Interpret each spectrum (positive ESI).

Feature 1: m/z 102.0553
- 55.0550 | 86,
- 56.0502 | 599 <C3H6N+ (CH2O2 lost)>,
- 56.9655 | 66,
- 60.0451 | 47 <C2H6NO+ (C2H2O lost)>,
- 60.9512 | 115,
- 60.9961 | 53,
- 79.0064 | 59,
- 84.0449 | 1000 <C4H6NO+ (H2O lost)>,
- 84.0813 | 42,
- 84.9602 | 118,
- 85.0289 | 40 <C4H5O2+ (NH3 lost)>,
- 102.0553 | 71 <precursor>
What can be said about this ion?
Likely formula C4H7NO2 ([M+H]+, ion C4H8NO2+). tR 0.3 min.

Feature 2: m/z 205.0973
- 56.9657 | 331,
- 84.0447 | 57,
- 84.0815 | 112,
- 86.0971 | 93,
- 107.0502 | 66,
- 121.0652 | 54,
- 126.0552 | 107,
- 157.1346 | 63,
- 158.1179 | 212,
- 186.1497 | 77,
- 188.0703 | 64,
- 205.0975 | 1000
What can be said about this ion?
Likely formula C11H12N2O2 ([M+H]+, ion C11H13N2O2+). tR 0.6 min.

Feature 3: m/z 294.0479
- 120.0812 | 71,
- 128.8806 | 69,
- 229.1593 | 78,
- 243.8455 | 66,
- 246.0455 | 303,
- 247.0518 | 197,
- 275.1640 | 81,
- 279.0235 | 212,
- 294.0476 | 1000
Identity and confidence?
Losses from the precursor: CH4S to 246.0455. tR 2.2 min.

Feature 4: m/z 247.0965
- 74.9457 | 234,
- 99.0305 | 196,
- 124.0871 | 450,
- 145.1018 | 282 <C11H13+ (C3H2O4 lost)>,
- 147.0916 | 309,
- 171.1337 | 236,
- 201.0556 | 408 <C12H9O3+ (C2H6O lost)>,
- 201.0911 | 292 <C13H13O2+ (CH2O2 lost)>,
- 205.0492 | 508 <C11H9O4+ (C3H6 lost)>,
- 219.1013 | 624 <C13H15O3+ (CO lost)>,
- 229.0501 | 633,
- 247.0965 | 1000 <precursor>
Which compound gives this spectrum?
Ion formula probably C14H15O4+. tR 2.4 min.

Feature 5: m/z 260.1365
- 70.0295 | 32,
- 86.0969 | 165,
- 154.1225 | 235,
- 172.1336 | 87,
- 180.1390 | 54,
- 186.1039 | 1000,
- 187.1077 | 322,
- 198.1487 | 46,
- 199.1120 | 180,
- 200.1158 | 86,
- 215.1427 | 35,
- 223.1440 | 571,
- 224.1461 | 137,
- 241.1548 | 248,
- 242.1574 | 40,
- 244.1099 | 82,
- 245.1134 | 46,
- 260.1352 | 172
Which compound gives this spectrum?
Small ions: 86.0969 C5H12N+. Often a marker: 86.0969 (leucine or isoleucine immonium); isomers are possible. tR 3.1 min.

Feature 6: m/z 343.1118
- 70.0658 | 52 <C4H8N+>,
- 87.0126 | 51,
- 107.0495 | 268 <C7H7O+>,
- 107.0858 | 51 <C8H11+>,
- 130.0655 | 50 <C9H8N+>,
- 174.0377 | 404 <C10H8NS+ (C8H11NO3 lost)>,
- 178.0718 | 58,
- 202.0320 | 220 <C11H8NOS+ (C7H11NO2 lost)>,
- 220.0424 | 1000 <C11H10NO2S+ (C7H9NO lost)>,
- 221.0461 | 59,
- 226.8932 | 60,
- 236.0600 | 108,
- 237.0694 | 469 <C11H13N2O2S+ (C7H6O lost)>,
- 254.0697 | 401 <C14H10N2O3+•>,
- 272.0797 | 89,
- 279.1349 | 154,
- 297.1441 | 81,
- 325.1514 | 91
Identity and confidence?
Ion formula probably C18H19N2O3S+. tR 3.3 min.

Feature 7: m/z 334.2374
- 81.0704 | 168 <C6H9+>,
- 93.0704 | 193 <C7H9+>,
- 95.0862 | 582 <C7H11+>,
- 107.0855 | 157 <C8H11+>,
- 109.1012 | 197 <C8H13+>,
- 119.0854 | 141 <C9H11+>,
- 121.1015 | 257 <C9H13+>,
- 133.1013 | 176 <C10H13+>,
- 145.1012 | 240 <C11H13+ (C9H19NO3 lost)>,
- 159.1165 | 170 <C12H15+ (C8H17NO3 lost)>,
- 173.1317 | 131,
- 229.1945 | 347 <C17H25+ (C3H7NO3 lost)>,
- 244.0957 | 216,
- 257.1906 | 139 <C18H25O+ (C2H7NO2 lost)>,
- 271.2047 | 136,
- 275.1996 | 694,
- 287.2015 | 133 <C19H27O2+ (CH5NO lost)>,
- 334.2386 | 1000 <precursor>
Identity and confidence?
Likely formula C20H28O3 ([M+NH4]+, ion C20H32NO3+). tR 3.7 min.

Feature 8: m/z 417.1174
- 105.0702 | 119 <C8H9+>,
- 131.0492 | 296 <C9H7O+>,
- 132.0570 | 499 <C9H8O+•>,
- 133.0648 | 411 <C9H9O+>,
- 160.0522 | 392 <C10H8O2+•>,
- 161.0596 | 1000 <C10H9O2+>,
- 167.0704 | 105 <C9H11O3+>,
- 177.0541 | 142 <C10H9O3+>,
- 179.0710 | 103 <C10H11O3+>,
- 180.0779 | 184 <C10H12O3+•>,
- 191.0699 | 158 <C11H11O3+>,
- 192.0779 | 756 <C11H12O3+•>,
- 207.0289 | 245 <C10H7O5+>,
- 294.1078 | 111,
- 294.1379 | 128,
- 295.1439 | 142,
- 367.0806 | 900 <C20H15O7+ (CH6O2 lost)>,
- 368.0827 | 128
Which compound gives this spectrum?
[M+H]+ of C21H20O9; a weak lead is Cleomiscosin C, COc1cc(C2Oc3c(OC)cc4ccc(=O)oc4c3OC2CO)cc(OC)c1O or something close to it. Class: Coumarinolignans. tR 3.7 min.
Chance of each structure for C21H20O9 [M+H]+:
Cleomiscosin C, COc1cc(C2Oc3c(OC)cc4ccc(=O)oc4c3OC2CO)cc(OC)c1O 43%
Clemiscosin D, COc1cc(C2Oc3c(c(OC)cc4ccc(=O)oc34)OC2CO)cc(OC)c1O 20%
COc1cc2ccc(=O)oc2c2c1OC(CO)C(c1ccc(O)c(OC)c1OC)O2 3%
other 34%

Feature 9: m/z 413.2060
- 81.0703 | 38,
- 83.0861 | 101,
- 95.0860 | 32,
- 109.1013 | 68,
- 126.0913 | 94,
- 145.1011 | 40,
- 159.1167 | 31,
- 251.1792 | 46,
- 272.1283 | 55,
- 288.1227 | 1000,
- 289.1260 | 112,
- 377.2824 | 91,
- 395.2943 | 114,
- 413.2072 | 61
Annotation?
Small ions: 126.0913 C7H12NO+, 109.1013 C8H13+, 83.0861 C6H11+. tR 3.8 min.

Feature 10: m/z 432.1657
- 56.0292 | 39,
- 69.0711 | 40,
- 70.0658 | 1000,
- 95.0861 | 67 <C7H11+>,
- 97.8546 | 41,
- 109.1016 | 60 <C8H13+>,
- 131.0492 | 94 <C9H7O+>,
- 162.0673 | 152 <C10H10O2+•>,
- 166.0862 | 41 <C9H12NO2+>,
- 195.8246 | 47,
- 281.8369 | 58,
- 307.1377 | 46,
- 337.0708 | 130 <C19H13O6+ (C3H13NO2 lost)>,
- 387.1071 | 112 <C20H19O8+ (C2H7N lost)>
Identity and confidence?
Ion formula probably C22H26NO8+. A better scan would help confirm this. tR 3.9 min.

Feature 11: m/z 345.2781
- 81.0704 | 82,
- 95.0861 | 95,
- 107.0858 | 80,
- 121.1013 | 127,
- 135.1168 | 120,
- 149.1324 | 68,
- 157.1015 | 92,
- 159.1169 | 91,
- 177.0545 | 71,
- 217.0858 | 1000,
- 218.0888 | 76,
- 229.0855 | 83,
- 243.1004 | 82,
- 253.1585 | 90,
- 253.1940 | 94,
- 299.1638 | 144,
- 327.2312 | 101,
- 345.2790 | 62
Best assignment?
The ion is C23H37O2+. This ion alone may not settle the call. Some main peaks are unassigned, so the spectrum may be mixed. tR 4.6 min.

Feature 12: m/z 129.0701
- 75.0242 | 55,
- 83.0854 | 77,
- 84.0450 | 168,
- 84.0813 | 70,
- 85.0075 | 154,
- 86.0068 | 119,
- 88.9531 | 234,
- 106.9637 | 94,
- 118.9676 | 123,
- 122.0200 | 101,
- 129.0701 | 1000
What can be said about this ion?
Unassigned. tR 5.7 min.

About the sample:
Source: Rattus norvegicus
Mass spectrometer: Q Exactive
Latitude and longitude as deposited: 42.06 N, 87.67 W
Strain: Sprague Dawley
Time: time point 2
Extract: methanol-water methanol-water (1:1)
Treatment: control diet
Method: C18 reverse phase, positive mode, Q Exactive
Material: feces
Dataset: ONR Primary - Stool and Plasma
Tags: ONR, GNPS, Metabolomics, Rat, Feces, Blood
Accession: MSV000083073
